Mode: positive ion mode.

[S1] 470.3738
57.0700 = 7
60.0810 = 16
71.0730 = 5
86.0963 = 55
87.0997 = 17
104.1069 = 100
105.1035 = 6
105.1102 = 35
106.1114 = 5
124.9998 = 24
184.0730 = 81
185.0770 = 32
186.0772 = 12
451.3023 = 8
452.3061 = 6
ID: Low-mass fragments fit 104.1069 C5H14NO+, 86.0963 C5H12N+, 60.0810 C3H10N+, 57.0700 C4H9+. Possible markers: 104.1069 (choline). No formula scored well. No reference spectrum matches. Observed at 418 s.

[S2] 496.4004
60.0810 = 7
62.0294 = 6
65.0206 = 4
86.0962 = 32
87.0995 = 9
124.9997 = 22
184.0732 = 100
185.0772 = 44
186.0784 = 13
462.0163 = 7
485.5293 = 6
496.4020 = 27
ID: Low-mass fragments fit 86.0962 C5H12N+, 60.0810 C3H10N+. No formula scored well. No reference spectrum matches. Observed at 423 s.

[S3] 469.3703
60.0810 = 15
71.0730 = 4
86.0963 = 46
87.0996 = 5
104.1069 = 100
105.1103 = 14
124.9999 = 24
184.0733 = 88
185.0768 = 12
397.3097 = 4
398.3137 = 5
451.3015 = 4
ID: Low-mass fragments fit 104.1069 C5H14NO+, 86.0963 C5H12N+, 60.0810 C3H10N+. Possible markers: 104.1069 (choline). No formula scored well. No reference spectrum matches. Observed at 418 s.

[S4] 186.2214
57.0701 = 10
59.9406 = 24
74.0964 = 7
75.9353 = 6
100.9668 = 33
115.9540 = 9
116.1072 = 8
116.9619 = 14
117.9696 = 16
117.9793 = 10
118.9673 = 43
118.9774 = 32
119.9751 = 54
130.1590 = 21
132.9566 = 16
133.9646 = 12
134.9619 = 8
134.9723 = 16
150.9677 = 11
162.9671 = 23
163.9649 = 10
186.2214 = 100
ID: The ion is C12H28N+. Much of the strong signal is not assigned to this ion. Observed at 408 s.

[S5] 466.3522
55.0544 = 15 [C4H7+]
67.0543 = 28 [C5H7+]
69.0700 = 15 [C5H9+]
75.0262 = 45
79.0541 = 14 [C6H7+]
81.0698 = 37 [C6H9+]
93.0698 = 21 [C7H9+]
95.0854 = 32 [C7H11+]
105.0698 = 15 [C8H9+]
107.0855 = 19 [C8H11+]
109.1013 = 17 [C8H13+]
112.9997 = 74
119.0857 = 18 [C9H11+]
133.1012 = 16 [C10H13+]
145.1011 = 16 [C11H13+]
147.1168 = 13 [C11H15+]
159.1169 = 13 [C12H15+]
169.0260 = 70
337.2734 = 27 [C21H37O3+]
395.2922 = 43
413.3040 = 100 [C27H41O3+ (loss of 2 H2O + NH3)]
430.3144 = 25
ID: Ion formula probably C27H48NO5+. Estimated probability 0.69. Observed at 419 s.

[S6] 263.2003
55.0544 = 36 [C4H7+]
67.0542 = 39 [C5H7+]
69.0699 = 21 [C5H9+]
79.0541 = 67 [C6H7+]
81.0698 = 53 [C6H9+]
93.0698 = 100 [C7H9+]
95.0856 = 18 [C7H11+]
105.0698 = 82 [C8H9+]
107.0855 = 30 [C8H11+]
117.0697 = 18 [C9H9+]
119.0854 = 81 [C9H11+]
121.1010 = 25 [C9H13+]
131.0854 = 21 [C10H11+]
133.1010 = 64 [C10H13+]
135.1168 = 16 [C10H15+]
147.1166 = 35 [C11H15+]
161.0961 = 17 [C11H13O+]
161.1321 = 23 [C12H17+]
175.1118 = 20 [C12H15O+ (loss of C5H12O)]
193.1218 = 24 [C12H17O2+ (loss of C5H10)]
245.1897 = 19 [C17H25O+ (loss of H2O)]
263.2000 = 88 [C17H27O2+ (precursor)]
ID: Tentatively the lipid FA 17:3;O (C17H28O3, [M+H-H2O]+). Estimated probability 0.68. Observed at 411 s.

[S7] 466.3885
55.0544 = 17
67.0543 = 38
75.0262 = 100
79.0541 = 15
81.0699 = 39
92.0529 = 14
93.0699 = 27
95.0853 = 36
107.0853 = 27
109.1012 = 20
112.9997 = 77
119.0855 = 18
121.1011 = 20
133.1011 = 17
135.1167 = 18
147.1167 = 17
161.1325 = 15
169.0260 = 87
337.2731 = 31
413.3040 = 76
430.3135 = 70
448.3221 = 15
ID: The ion is C28H52NO4+. A better scan would help confirm this. Much of the strong signal is not assigned to this ion. Observed at 424 s.

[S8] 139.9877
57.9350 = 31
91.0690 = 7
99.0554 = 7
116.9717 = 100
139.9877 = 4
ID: Reads as inorganic or metal-containing ion. Estimated probability 0.80. Observed at 405 s.

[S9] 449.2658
55.0546 = 10 [C4H7+]
57.0337 = 11 [C3H5O+]
60.0810 = 7
67.0542 = 32 [C5H7+]
69.0701 = 14 [C5H9+]
79.0545 = 12 [C6H7+]
81.0696 = 39 [C6H9+]
85.0283 = 41 [C4H5O2+]
93.0700 = 10 [C7H9+]
95.0853 = 28 [C7H11+]
107.0858 = 6 [C8H11+]
109.1013 = 9 [C8H13+]
112.9997 = 98 [CH6O4P+]
119.0857 = 5 [C9H11+]
121.1010 = 6 [C9H13+]
153.9584 = 5
169.0259 = 100 [C4H10O5P+]
187.0369 = 8 [C4H12O6P+]
268.0843 = 5
299.9831 = 5
337.2730 = 33 [C21H37O3+]
413.3065 = 6
ID: Tentatively CCCCCC=CCC=CCCCCCCCC(=O)OCC(O)COP(=O)(O)OC or a related isomer (C22H41O7P, [M+H]+). Estimated probability 0.52. Observed at 422 s.
Structure candidates for C22H41O7P [M+H]+, most likely first: CCCCCC=CCC=CCCCCCCCC(=O)OCC(O)COP(=O)(O)OC (52%); CCCCCC=CCC=CCCCCCCCC(=O)OC(CO)COP(=O)(O)OC (in silico) (4%); not listed (44%)

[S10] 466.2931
55.0544 = 18 [C4H7+]
67.0542 = 36 [C5H7+]
69.0698 = 14 [C5H9+]
75.0262 = 54
79.0541 = 12 [C6H7+]
81.0697 = 46 [C6H9+]
83.0853 = 13 [C6H11+]
93.0700 = 22 [C7H9+]
95.0855 = 29 [C7H11+]
105.0698 = 14 [C8H9+]
107.0856 = 22 [C8H11+]
112.9997 = 92 [CH6O4P+]
121.1011 = 21 [C9H13+]
133.1010 = 18 [C10H13+]
147.1165 = 13 [C11H15+]
157.0856 = 14 [C8H13O3+]
169.0258 = 100 [C4H10O5P+]
337.2737 = 47 [C21H37O3+]
369.3140 = 14
395.2924 = 15 [C20H44O5P+ (loss of C2HNO2)]
413.3037 = 65
430.3123 = 42
ID: Tentatively CCCCCC=CCC=CCCCCCCCC(=O)OCC(O)COP(=O)(O)OC or a related isomer (C22H41O7P, [M+NH4]+). Class: Glycerophospholipids. A better scan would help confirm this. Estimated probability 0.53. Observed at 424 s.
Structure candidates for C22H41O7P [M+NH4]+, most likely first: CCCCCC=CCC=CCCCCCCCC(=O)OCC(O)COP(=O)(O)OC (53%); not listed (47%)

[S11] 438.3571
57.0337 = 16 [C3H5O+]
93.0698 = 9 [C7H9+]
95.0855 = 14 [C7H11+]
105.0699 = 10 [C8H9+]
107.0854 = 16 [C8H11+]
113.0961 = 29 [C7H13O+]
119.0855 = 13 [C9H11+]
133.1012 = 11 [C10H13+]
145.1011 = 17 [C11H13+]
157.1009 = 11 [C12H13+]
159.1164 = 18 [C12H15+]
171.1169 = 11 [C13H15+]
185.1320 = 10 [C14H17+]
187.1482 = 15 [C14H19+]
199.1483 = 10 [C15H19+]
213.1634 = 12 [C16H21+]
227.1788 = 10 [C17H23+]
239.1791 = 13 [C18H23+]
295.2415 = 13
349.2882 = 33 [C26H37+ (loss of H11NO4)]
367.2991 = 100 [C26H39O+ (loss of H9NO3)]
385.3097 = 74 [C26H41O2+ (loss of 2 H2O + NH3)]
ID: Tentatively CCC(=O)CCC(C)C1CCC2C3C(O)CC4CC(O)CCC4(C)C3CC(O)C12C or a related isomer (C26H44O4, [M+NH4]+). Class: Steroids and steroid derivatives. Estimated probability 0.51. Observed at 424 s.
Structure candidates for C26H44O4 [M+NH4]+, most likely first: CCC(=O)CCC(C)C1CCC2C3C(O)CC4CC(O)CCC4(C)C3CC(O)C12C (40%); CC(C=O)CC(C)C1CCC2C3C(O)C(C)C4CC(O)CCC4(C)C3CC(O)C12C (7%); CC(=O)CCC(C)C1CCC2C3C(O)CC4(C)CC(O)CCC4(C)C3CC(O)C12C (4%); CCC(=O)CCC(C)C1CCC2C3CC(O)C4CC(O)CCC4(C)C3CC(O)C12C (4%); not listed (45%)

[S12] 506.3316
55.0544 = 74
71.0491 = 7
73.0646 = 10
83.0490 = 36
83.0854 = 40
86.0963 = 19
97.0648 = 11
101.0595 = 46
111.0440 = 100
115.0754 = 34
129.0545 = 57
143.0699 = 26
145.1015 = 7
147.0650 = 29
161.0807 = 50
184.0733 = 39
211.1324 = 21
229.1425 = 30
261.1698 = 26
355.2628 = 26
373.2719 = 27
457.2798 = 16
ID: Tentative formulas, best first: C25H48NO9+ (100% of fragment height). Under C25H48NO9+: peaks explained: 457.2798 C24H41O8+, 373.2719 C24H37O3+, 355.2628 C24H35O2+, 261.1698 C13H25O5+, 229.1425 C12H21O4+, 211.1324 C12H19O3+, 161.0807 C7H13O4+, 147.0650 C6H11O4+, 145.1015 C11H13+, 143.0699 C7H11O3+, 129.0545 C6H9O3+, 115.0754 C6H11O2+, 111.0440 C6H7O2+, 101.0595 C5H9O2+, 97.0648 C6H9O+, 83.0854 C6H11+, 83.0490 C5H7O+, 73.0646 C4H9O+, 71.0491 C4H7O+, 55.0544 C4H7+. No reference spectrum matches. Observed at 416 s.

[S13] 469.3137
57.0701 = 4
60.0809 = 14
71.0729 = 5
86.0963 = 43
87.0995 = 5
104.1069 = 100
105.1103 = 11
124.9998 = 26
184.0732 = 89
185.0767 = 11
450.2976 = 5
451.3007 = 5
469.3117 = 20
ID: Ion formula probably C22H47NO7P+. What was isolated is the M+1 isotope of that ion. Estimated probability 0.70. Observed at 417 s.

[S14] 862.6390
81.0701 = 8 [C6H9+]
93.0700 = 8 [C7H9+]
95.0853 = 12 [C7H11+]
105.0698 = 9 [C8H9+]
107.0853 = 12 [C8H11+]
115.0757 = 7 [C6H11O2+]
119.0858 = 8 [C9H11+]
133.1016 = 7 [C10H13+]
145.1012 = 11 [C11H13+]
147.1171 = 7 [C11H15+]
157.1015 = 7 [C12H13+]
159.1164 = 13 [C12H15+]
199.1481 = 9 [C15H19+]
213.1644 = 12 [C16H21+]
227.1432 = 9 [C16H19O+]
227.1794 = 7 [C17H23+]
319.2423 = 8 [C24H31+]
337.2516 = 11 [C24H33O+]
369.2780 = 97 [C25H37O2+]
387.2885 = 100 [C25H39O3+]
405.2986 = 19 [C25H41O4+]
440.3357 = 17 [C25H46NO5+]
ID: Tentatively Cholic Acid, Methyl Ester, COC(=O)CCC(C)C1CCC2C3C(O)CC4CC(O)CCC4(C)C3CC(O)C12C or a related isomer (C25H42O5, [2M+NH4]+). Class: Steroids and steroid derivatives. This ion alone may not settle the call. Estimated probability 0.61. Observed at 417 s.

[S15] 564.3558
69.0699 = 10 [C5H9+]
81.0698 = 27 [C6H9+]
93.0698 = 13 [C7H9+]
95.0853 = 20 [C7H11+]
107.0854 = 17 [C8H11+]
121.1010 = 11 [C9H13+]
123.1167 = 31 [C9H15+]
141.1272 = 19 [C9H17O+]
145.1011 = 26 [C11H13+]
147.1167 = 11 [C11H15+]
159.1170 = 18 [C12H15+]
213.1634 = 13 [C16H21+]
227.1794 = 10 [C17H23+]
253.1946 = 12 [C19H25+]
377.3186 = 35
395.3304 = 88
413.3405 = 100
431.3522 = 25
448.3788 = 14
466.3868 = 15 [C28H52NO4+ (loss of H2O4S)]
475.2878 = 19 [C28H43O4S+ (loss of H11NO4)]
493.2969 = 16 [C28H45O5S+ (loss of H9NO3)]
ID: Ion C28H54NO8S+, likely [M+NH4]+ of C28H50O8S; structure open. Class: Steroids and steroid derivatives. Estimated probability 0.84. Observed at 418 s.
Structure candidates for C28H50O8S [M+NH4]+, most likely first: CC(CCC(C)(O)C(C)(C)OS(=O)(=O)O)C1CCC2C3C(O)CC4CC(O)CCC4(C)C3CC(O)C12C (in silico) (13%); not listed (87%)

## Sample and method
Organism or sample type: Mus musculus
Acquired on: Q Exactive
Study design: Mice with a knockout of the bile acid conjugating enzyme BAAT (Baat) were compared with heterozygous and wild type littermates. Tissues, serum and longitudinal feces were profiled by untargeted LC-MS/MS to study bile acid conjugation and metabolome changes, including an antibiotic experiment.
Genotype: Baat knockout
Material: duodenum
Extract: 70% methanol
Title: BAAT knockout mouse metabolome
Tags: Mouse, bile acid, BAAT
